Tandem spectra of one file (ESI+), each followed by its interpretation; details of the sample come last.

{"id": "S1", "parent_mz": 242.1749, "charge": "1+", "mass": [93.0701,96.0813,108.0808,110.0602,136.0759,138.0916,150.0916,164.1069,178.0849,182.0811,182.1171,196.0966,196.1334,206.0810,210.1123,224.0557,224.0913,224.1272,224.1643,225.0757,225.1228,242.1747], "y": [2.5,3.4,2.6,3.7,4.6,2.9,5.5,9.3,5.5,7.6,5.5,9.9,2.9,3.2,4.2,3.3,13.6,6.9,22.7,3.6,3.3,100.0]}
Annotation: Composition C13H24NO3+; not identified further. tR 2.3 min.

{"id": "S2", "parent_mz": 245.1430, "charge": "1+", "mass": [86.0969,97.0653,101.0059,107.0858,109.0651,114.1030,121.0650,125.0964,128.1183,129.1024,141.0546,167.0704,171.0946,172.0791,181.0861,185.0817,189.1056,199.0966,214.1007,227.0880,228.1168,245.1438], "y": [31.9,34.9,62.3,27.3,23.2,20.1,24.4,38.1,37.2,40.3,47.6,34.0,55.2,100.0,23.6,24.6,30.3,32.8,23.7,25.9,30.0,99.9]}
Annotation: Precursor loses NH3 to 228.1168, CH5N to 214.1007. Fragments with one fitting formula: 129.1024 C6H13N2O+, 128.1183 C6H14N3+, 125.0964 C8H13O+, 114.1030 C5H12N3+, 109.0651 C7H9O+, 107.0858 C8H11+, 97.0653 C6H9O+, 86.0969 C5H12N+. tR 3.1 min.

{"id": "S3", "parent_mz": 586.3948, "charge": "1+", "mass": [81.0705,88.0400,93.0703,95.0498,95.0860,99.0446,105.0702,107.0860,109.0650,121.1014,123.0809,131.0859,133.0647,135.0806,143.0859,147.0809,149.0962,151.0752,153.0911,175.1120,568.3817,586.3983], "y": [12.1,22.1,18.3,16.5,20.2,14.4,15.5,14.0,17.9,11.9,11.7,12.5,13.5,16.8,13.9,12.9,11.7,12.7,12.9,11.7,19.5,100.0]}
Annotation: Best ion formula, uncertain: C31H56NO9+. A better scan would help confirm this. tR 6.9 min.
Peak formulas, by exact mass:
586.3983: C31H56NO9+ (precursor)
175.1120: C12H15O+
153.0911: C9H13O2+
151.0752: C9H11O2+
149.0962: C10H13O+
147.0809: C10H11O+
143.0859: C11H11+
135.0806: C9H11O+
133.0647: C9H9O+
131.0859: C10H11+
123.0809: C8H11O+
109.0650: C7H9O+
107.0860: C8H11+
105.0702: C8H9+
99.0446: C5H7O2+
95.0860: C7H11+
95.0498: C6H7O+
93.0703: C7H9+
88.0400: C3H6NO2+
81.0705: C6H9+

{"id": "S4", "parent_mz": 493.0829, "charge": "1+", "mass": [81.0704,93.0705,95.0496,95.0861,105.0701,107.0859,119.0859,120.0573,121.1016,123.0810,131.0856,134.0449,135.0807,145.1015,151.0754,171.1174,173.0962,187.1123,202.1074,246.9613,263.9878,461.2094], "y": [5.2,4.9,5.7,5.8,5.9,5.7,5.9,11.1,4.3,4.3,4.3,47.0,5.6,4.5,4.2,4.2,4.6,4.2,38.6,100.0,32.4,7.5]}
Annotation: Fragments with one fitting formula: 135.0807 C9H11O+, 119.0859 C9H11+, 107.0859 C8H11+, 105.0701 C8H9+, 95.0861 C7H11+, 95.0496 C6H7O+, 81.0704 C6H9+. tR 7.1 min.

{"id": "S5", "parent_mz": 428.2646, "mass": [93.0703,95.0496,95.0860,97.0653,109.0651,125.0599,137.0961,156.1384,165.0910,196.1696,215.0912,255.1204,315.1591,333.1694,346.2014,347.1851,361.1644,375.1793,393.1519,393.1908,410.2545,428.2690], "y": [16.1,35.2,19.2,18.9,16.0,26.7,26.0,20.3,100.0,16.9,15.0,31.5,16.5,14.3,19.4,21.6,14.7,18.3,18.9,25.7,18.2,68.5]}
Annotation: Precursor loses H2O to 410.2545. Fragments with one fitting formula: 156.1384 C9H18NO+, 137.0961 C9H13O+, 125.0599 C7H9O2+, 109.0651 C7H9O+, 97.0653 C6H9O+, 95.0860 C7H11+, 95.0496 C6H7O+, 93.0703 C7H9+. tR 7.3 min.

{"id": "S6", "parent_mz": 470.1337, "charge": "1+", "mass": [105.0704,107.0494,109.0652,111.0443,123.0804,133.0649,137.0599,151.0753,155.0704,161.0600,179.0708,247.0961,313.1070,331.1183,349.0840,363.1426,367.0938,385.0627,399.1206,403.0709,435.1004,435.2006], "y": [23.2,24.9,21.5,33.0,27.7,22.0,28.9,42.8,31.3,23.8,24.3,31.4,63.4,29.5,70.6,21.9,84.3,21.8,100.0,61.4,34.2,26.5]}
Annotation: Fragments with one fitting formula: 155.0704 C8H11O3+, 123.0804 C8H11O+, 111.0443 C6H7O2+, 109.0652 C7H9O+, 107.0494 C7H7O+, 105.0704 C8H9+. tR 7.8 min.

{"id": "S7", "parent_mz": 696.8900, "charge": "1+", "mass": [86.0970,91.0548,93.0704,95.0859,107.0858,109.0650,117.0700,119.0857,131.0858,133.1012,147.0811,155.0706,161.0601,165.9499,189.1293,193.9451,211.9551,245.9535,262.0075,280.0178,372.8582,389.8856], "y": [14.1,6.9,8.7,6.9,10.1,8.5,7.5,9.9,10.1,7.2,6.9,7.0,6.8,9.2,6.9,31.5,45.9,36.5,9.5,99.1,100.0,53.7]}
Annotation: Fragments with one fitting formula: 155.0706 C8H11O3+, 131.0858 C10H11+, 119.0857 C9H11+, 117.0700 C9H9+, 109.0650 C7H9O+, 107.0858 C8H11+, 95.0859 C7H11+, 93.0704 C7H9+, 91.0548 C7H7+, 86.0970 C5H12N+. tR 8.0 min.

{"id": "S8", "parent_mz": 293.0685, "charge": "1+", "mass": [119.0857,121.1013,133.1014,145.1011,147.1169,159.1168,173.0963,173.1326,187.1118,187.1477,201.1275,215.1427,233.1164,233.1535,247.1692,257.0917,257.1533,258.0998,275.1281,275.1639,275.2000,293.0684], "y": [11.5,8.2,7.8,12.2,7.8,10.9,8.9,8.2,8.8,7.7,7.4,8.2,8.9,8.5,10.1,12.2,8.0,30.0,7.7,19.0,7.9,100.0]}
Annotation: Precursor loses HCl to 257.0917. Fragments with one fitting formula: 119.0857 C9H11+. tR 8.5 min.

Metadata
Source given for the study: environmental samples
Mass spectrometer: Q Exactive
Preparation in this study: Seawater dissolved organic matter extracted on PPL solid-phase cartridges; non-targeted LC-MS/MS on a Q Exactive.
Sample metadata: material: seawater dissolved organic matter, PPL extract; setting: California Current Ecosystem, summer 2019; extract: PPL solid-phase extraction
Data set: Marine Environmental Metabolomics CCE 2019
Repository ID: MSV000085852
